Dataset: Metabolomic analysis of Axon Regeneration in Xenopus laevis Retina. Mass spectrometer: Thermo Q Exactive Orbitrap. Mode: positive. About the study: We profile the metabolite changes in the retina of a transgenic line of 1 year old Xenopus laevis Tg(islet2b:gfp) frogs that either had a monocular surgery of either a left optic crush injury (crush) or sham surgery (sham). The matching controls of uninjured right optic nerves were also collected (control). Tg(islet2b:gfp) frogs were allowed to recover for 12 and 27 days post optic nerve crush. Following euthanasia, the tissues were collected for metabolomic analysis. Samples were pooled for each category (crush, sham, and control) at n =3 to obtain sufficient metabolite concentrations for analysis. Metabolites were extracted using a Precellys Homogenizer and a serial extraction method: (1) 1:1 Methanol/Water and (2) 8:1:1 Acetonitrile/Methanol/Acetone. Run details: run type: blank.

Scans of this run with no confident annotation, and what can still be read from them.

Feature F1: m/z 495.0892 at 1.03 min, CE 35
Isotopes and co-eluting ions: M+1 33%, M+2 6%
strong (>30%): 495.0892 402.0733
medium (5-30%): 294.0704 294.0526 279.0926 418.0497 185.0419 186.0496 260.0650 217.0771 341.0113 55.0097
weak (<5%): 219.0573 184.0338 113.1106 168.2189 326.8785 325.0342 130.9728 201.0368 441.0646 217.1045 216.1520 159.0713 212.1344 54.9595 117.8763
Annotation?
Ion formula probably C30H23OS3+.

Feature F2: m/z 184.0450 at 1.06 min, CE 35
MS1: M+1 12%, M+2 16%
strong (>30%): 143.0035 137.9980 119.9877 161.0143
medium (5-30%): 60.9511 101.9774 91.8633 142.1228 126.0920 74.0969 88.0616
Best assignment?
Formula: undetermined. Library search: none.

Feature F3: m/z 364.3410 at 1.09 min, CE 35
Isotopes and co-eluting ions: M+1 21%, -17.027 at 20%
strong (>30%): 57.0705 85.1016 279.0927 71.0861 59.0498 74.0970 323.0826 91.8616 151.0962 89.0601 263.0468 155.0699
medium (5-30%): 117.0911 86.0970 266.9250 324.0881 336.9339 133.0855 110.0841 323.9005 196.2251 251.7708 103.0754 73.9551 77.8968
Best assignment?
Ion formula probably C20H46NO4+. This spectrum alone may not be enough to confirm it. Estimated probability 0.63.
Peak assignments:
57.0705: C4H9+
59.0498: C3H7O+
71.0861: C5H11+
85.1016: C6H13+
103.0754: C5H11O2+
117.0911: C6H13O2+
151.0962: C6H15O4+

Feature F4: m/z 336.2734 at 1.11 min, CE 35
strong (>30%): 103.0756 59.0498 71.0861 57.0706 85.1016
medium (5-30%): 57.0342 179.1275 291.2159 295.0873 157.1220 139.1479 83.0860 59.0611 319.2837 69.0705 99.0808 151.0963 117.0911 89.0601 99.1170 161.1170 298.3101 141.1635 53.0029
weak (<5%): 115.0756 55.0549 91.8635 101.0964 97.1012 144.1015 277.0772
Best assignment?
Ion formula probably C17H38NO5+. Estimated probability 0.88. The spectrum may be mixed.
Peak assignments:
53.0029: C3HO+
55.0549: C4H7+
57.0342: C3H5O+
57.0706: C4H9+
59.0498: C3H7O+
69.0705: C5H9+
71.0861: C5H11+
83.0860: C6H11+
85.1016: C6H13+
99.0808: C6H11O+
99.1170: C7H15+
101.0964: C6H13O+
103.0756: C5H11O2+
115.0756: C6H11O2+
117.0911: C6H13O2+
139.1479: C10H19+
141.1635: C10H21+
151.0963: C6H15O4+
157.1220: C9H17O2+
161.1170: C8H17O3+
179.1275: C8H19O4+
291.2159: C15H31O5+

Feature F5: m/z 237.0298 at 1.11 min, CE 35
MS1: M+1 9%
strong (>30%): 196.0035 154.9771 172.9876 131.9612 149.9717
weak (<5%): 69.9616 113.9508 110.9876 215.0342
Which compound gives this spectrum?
Likely inorganic or metal-containing ion. Estimated probability 0.80.

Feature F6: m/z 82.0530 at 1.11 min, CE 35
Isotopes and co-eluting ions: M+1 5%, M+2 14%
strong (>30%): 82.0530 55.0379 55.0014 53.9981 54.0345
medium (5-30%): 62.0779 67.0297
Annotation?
Low-mass fragments fit 67.0297 C3H3N2+, 54.0345 C3H4N+. Formula: undetermined. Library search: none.

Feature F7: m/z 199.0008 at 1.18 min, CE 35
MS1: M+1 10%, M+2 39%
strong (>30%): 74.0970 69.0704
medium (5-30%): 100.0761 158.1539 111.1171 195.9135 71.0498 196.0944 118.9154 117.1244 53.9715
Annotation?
Formula: undetermined. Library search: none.

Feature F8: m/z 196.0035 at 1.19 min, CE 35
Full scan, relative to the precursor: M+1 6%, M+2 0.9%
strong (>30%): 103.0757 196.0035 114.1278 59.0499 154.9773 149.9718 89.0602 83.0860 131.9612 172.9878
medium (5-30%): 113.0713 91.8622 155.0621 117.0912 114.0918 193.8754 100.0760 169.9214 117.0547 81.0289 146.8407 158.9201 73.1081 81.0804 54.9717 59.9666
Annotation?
Likely inorganic or metal-containing ion. A better scan would help confirm this. Estimated probability 0.78.

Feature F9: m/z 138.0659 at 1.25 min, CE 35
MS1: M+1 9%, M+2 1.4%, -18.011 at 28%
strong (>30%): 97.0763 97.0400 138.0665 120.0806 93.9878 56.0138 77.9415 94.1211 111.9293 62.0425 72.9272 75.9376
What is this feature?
Ion formula probably C6H8N3O+. This spectrum alone may not be enough to confirm it.

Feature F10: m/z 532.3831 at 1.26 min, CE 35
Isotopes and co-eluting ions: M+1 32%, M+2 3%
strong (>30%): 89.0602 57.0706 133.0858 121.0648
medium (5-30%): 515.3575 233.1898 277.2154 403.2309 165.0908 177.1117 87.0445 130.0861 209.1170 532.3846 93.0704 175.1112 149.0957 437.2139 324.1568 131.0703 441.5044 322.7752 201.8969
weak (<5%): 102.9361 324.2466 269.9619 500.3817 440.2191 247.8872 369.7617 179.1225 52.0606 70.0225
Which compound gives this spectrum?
[M+NH4]+ of C28H50O8; a weak lead is CC(C)(C)CC(C)(C)c1ccc(OCCOCCOCCOCCOCCOCCOCCO)cc1 or something close to it. Estimated probability 0.52.
Peak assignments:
57.0706: C4H9+
87.0445: C4H7O2+
93.0704: C7H9+
121.0648: C8H9O+
131.0703: C6H11O3+
149.0957: C10H13O+
165.0908: C10H13O2+
175.1112: C12H15O+
209.1170: C12H17O3+
233.1898: C16H25O+
277.2154: C18H29O2+
403.2309: C20H35O8+
515.3575: C28H51O8+
532.3846: precursor
Chance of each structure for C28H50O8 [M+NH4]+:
CC(C)(C)CC(C)(C)c1ccc(OCCOCCOCCOCCOCCOCCOCCO)cc1, p=0.44
other, p=0.56

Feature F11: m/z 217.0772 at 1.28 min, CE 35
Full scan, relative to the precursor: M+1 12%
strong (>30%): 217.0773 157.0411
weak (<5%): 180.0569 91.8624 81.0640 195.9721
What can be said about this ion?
Ion formula probably C13H14OP+. A better scan would help confirm this.

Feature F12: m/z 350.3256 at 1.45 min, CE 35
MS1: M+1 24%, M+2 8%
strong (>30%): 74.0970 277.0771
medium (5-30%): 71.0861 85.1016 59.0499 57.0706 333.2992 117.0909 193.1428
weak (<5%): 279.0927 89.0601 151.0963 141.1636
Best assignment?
Ion formula probably C19H44NO4+. Estimated probability 0.81.
Peak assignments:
57.0706: C4H9+
59.0499: C3H7O+
71.0861: C5H11+
85.1016: C6H13+
117.0909: C6H13O2+
193.1428: C9H21O4+
333.2992: C19H41O4+

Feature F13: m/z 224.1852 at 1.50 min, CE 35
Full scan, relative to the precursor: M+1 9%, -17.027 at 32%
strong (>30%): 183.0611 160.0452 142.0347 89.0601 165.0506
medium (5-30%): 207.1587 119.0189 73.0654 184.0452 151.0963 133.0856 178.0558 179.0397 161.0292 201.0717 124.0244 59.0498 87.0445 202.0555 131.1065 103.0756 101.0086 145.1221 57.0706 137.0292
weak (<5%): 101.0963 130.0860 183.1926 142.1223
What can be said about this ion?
Ion formula probably C10H26NO4+. This spectrum alone may not be enough to confirm it. Some main peaks are unassigned, so the spectrum may be mixed.

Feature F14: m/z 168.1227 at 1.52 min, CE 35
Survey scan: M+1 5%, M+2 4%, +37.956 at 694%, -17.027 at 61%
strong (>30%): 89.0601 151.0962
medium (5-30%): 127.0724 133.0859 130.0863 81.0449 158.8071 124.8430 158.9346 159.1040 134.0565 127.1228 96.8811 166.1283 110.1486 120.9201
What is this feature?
Ion formula probably C6H18NO4+. Estimated probability 0.89.
Peak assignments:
89.0601: C4H9O2+
133.0859: C6H13O3+
151.0962: C6H15O4+
Chance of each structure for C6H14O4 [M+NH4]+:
Triethylene glycol, OCCOCCOCCO, p=0.30
other, p=0.70

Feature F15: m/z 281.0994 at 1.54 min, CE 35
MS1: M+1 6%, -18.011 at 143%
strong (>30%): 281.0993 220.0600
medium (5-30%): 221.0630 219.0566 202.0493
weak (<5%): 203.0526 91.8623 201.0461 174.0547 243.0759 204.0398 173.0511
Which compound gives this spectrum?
Ion formula probably C18H17OS+. Another ion of the same compound would help confirm this.

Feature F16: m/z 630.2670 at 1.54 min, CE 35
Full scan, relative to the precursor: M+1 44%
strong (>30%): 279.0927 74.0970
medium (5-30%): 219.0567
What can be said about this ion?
Low-mass fragments fit 74.0970 C4H12N+. Formula candidates: C29H45NO12P+ (score 0.13, explains 96%). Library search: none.
